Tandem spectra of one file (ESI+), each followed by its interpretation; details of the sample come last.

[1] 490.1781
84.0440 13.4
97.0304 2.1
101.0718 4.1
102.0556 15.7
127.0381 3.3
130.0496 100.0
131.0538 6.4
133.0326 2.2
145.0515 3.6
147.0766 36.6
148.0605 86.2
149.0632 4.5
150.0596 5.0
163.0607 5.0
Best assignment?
Likely magnesium adduct ion: MgC17H30N4O11+. Elutes at 0.3 min.

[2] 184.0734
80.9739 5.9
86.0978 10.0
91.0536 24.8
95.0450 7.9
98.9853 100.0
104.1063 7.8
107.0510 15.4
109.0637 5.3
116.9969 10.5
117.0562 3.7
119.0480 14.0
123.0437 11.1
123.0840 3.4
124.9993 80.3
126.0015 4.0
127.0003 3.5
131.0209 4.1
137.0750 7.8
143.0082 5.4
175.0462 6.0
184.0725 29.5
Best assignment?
Composition C5H15NO4P+; not identified further. A better scan would help confirm this. Elutes at 0.3 min.

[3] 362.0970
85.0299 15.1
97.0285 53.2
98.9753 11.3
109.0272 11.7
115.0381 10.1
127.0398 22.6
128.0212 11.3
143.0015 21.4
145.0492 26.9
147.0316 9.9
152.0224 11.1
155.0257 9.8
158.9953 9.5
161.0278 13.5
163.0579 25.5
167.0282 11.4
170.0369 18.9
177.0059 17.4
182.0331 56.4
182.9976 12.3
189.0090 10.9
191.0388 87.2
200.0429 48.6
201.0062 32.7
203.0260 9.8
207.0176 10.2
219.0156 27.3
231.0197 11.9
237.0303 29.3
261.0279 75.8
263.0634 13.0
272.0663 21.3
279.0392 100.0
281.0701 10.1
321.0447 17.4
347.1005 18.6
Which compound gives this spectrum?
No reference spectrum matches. Formula: undetermined. Mass differences fit C6H10O5 to 200.0429, C6H12O6 to 182.0331. By mass alone: 115.0381 C5H7O3+, 97.0285 C5H5O2+. Elutes at 0.4 min.

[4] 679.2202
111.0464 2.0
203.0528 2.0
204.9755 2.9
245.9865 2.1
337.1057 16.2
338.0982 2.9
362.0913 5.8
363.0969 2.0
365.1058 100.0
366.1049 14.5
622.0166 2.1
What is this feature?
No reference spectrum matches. Ranked ion formulas (unconfirmed): C27H39N2O18+, score 0.18. Elutes at 0.7 min.

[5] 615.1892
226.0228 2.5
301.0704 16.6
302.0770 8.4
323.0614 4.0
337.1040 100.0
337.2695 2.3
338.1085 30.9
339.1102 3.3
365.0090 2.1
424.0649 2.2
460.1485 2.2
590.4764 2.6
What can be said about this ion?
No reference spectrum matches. Formula: undetermined. Elutes at 2.6 min.

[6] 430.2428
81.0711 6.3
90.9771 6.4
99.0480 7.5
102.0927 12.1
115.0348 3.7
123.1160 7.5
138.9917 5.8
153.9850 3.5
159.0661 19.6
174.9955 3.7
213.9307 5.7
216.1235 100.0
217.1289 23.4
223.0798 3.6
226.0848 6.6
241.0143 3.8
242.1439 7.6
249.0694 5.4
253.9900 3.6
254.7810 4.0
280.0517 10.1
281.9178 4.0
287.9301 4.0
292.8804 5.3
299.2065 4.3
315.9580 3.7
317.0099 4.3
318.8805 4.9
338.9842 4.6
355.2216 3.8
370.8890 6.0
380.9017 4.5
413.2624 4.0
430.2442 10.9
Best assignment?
Best ion formula, uncertain: C21H36NO8+. A better scan would help confirm this. Elutes at 3.4 min.
Peak formulas, by exact mass: 430.2442 C21H36NO8+ precursor; 216.1235 C10H18NO4+; 159.0661 C7H11O4+; 123.1160 C9H15+

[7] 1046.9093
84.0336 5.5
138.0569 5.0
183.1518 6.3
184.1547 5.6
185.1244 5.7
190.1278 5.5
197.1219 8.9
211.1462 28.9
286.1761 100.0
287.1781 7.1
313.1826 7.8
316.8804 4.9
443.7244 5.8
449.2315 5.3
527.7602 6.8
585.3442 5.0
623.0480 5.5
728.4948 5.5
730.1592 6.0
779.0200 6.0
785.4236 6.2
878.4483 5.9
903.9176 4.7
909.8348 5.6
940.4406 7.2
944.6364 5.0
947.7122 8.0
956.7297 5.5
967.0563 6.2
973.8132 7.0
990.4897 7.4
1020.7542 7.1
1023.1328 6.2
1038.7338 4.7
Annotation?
Best ion formula, uncertain: C68H120NO6+. Elutes at 3.7 min.
Peak formulas, by exact mass: 449.2315 C28H33O5+

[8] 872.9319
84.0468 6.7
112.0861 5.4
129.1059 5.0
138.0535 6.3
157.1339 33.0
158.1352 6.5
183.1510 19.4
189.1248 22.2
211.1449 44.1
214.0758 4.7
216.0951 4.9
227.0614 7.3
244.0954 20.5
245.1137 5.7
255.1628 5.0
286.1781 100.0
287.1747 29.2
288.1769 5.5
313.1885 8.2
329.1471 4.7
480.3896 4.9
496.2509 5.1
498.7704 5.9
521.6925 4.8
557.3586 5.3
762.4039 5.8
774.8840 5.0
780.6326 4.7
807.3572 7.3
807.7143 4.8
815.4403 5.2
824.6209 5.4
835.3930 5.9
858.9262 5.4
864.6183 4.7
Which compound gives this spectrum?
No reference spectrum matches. Formula: undetermined. By mass alone: 157.1339 C8H17N2O+, 112.0861 C5H10N3+. Elutes at 3.7 min.

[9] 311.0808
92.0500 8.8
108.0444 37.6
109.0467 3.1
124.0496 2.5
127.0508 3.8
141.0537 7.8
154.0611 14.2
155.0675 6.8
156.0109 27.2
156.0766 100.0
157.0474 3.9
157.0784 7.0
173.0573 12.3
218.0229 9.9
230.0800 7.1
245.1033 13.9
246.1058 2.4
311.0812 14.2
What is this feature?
[M+H]+ of C12H14N4O4S, probably Sulfadimethoxine, COc1cc(NS(=O)(=O)c2ccc(N)cc2)nc(OC)n1. Likely class: Benzene and substituted derivatives. Elutes at 3.9 min.
Peak formulas, by exact mass: 311.0812 C12H15N4O4S+ precursor; 245.1033 C12H13N4O2+ loss of H2O2S; 218.0229 C6H8N3O4S+ (*S(=O)(=O)Nc1cc(OC)nc(OC)n1); 156.0766 C6H10N3O2+ (*Nc1cc(OC)nc(OC)n1); 156.0109 C6H6NO2S+ (*S(=O)(=O)c1ccc(N)cc1); 154.0611 C6H8N3O2+ (*Nc1cc(OC)nc(OC)n1); 141.0537 C7H9O3+ loss of C5H6N4OS; 108.0444 C6H6NO+; 92.0500 C6H6N+ (*c1ccc(N)cc1)
Chance of each structure for C12H14N4O4S [M+H]+: Sulfadimethoxine, COc1cc(NS(=O)(=O)c2ccc(N)cc2)nc(OC)n1, p=78%; sulphamoprine, COc1cc(OC)nc(NS(=O)(=O)c2ccc(N)cc2)n1, p=9%; Sulfadoxine, COc1ncnc(NS(=O)(=O)c2ccc(N)cc2)c1OC, p=5%; none of these, p=8%

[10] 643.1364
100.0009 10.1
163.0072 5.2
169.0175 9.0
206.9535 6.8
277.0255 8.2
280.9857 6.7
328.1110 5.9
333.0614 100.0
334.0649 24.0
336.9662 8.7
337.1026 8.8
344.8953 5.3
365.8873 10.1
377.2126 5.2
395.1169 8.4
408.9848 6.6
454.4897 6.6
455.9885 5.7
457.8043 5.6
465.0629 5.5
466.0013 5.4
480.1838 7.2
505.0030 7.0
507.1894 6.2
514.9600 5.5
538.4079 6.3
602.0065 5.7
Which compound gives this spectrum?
Composition C24H28N8NaO8S2+; not identified further. A better scan would help confirm this. Elutes at 3.9 min.
Peak formulas, by exact mass: 169.0175 C5H5N4OS+; 100.0009 CH3NNaO3+

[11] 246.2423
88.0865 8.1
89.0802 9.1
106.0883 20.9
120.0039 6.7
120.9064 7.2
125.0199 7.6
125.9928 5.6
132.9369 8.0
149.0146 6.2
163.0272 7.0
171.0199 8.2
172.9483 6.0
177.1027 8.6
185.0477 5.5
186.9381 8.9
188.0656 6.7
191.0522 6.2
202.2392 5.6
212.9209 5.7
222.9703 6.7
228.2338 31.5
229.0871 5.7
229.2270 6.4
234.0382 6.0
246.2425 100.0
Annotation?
Composition C14H32NO2+; not identified further. A better scan would help confirm this. Elutes at 4.6 min.

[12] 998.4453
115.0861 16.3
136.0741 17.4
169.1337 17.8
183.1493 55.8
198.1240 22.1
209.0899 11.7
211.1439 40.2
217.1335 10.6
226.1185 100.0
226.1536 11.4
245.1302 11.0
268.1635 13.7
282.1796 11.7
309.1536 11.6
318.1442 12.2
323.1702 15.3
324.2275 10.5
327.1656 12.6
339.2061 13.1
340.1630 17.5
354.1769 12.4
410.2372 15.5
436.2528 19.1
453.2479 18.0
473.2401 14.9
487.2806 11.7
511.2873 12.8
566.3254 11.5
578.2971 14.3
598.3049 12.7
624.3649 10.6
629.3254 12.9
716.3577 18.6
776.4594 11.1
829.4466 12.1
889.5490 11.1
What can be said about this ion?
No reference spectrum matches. Formula: undetermined. By mass alone: 169.1337 C9H17N2O+, 115.0861 C5H11N2O+. Elutes at 5.0 min.

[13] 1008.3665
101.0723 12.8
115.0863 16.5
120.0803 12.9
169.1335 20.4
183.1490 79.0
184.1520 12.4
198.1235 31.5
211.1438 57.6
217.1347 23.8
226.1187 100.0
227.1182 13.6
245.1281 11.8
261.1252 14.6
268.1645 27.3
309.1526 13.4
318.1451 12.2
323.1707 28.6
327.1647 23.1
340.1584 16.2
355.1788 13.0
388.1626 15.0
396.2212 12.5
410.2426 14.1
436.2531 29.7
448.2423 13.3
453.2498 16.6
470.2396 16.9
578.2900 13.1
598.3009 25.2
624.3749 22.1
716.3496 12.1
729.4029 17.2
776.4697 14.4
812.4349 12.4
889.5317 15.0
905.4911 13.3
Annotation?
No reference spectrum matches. Formula: undetermined. By mass alone: 120.0803 C8H10N+, 115.0863 C5H11N2O+. Elutes at 5.0 min.

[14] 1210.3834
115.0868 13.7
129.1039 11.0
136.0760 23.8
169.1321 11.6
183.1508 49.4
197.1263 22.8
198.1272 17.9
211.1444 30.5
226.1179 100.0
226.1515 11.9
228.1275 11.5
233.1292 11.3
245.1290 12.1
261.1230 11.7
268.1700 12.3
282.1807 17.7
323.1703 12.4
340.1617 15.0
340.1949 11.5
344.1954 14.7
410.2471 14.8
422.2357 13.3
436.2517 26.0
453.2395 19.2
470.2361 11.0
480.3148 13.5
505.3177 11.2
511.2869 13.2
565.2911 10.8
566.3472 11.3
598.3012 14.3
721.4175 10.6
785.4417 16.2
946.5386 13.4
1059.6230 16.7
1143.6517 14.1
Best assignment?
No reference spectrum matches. Formula: undetermined. By mass alone: 136.0760 C8H10NO+, 115.0868 C5H11N2O+. Often a marker: 136.0760 (tyrosine immonium); isomers are possible. Elutes at 5.0 min.

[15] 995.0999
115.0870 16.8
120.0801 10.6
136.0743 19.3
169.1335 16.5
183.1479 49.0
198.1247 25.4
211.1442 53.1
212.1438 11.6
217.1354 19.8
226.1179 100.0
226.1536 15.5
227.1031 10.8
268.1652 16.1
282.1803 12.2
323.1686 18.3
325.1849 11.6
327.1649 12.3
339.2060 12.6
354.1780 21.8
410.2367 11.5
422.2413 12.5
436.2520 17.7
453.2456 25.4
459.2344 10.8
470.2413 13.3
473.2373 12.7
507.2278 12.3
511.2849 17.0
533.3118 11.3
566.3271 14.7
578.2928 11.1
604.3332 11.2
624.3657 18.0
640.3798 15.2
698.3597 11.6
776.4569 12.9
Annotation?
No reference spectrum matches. Formula: undetermined. By mass alone: 120.0801 C8H10N+, 115.0870 C5H11N2O+. Elutes at 5.1 min.

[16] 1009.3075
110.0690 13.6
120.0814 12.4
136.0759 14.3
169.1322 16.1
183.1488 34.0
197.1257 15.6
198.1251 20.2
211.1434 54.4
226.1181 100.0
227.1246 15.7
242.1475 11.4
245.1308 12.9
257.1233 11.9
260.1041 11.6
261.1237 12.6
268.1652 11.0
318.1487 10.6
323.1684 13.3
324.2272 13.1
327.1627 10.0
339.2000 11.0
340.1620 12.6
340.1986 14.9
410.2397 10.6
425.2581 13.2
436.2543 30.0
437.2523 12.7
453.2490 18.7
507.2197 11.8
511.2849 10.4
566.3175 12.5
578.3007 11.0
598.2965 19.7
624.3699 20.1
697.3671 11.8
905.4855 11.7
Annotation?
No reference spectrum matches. Formula: undetermined. By mass alone: 136.0759 C8H10NO+, 120.0814 C8H10N+. Elutes at 5.1 min.

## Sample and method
Source: Homo sapiens
Mass spectrometer: maXis
Extract: methanol-water (4:1)
Method: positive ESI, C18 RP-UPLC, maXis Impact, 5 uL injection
Clinical group: healthy
Material: breast milk
Keywords: breast milk, GNPS, SEED CMI
Accession: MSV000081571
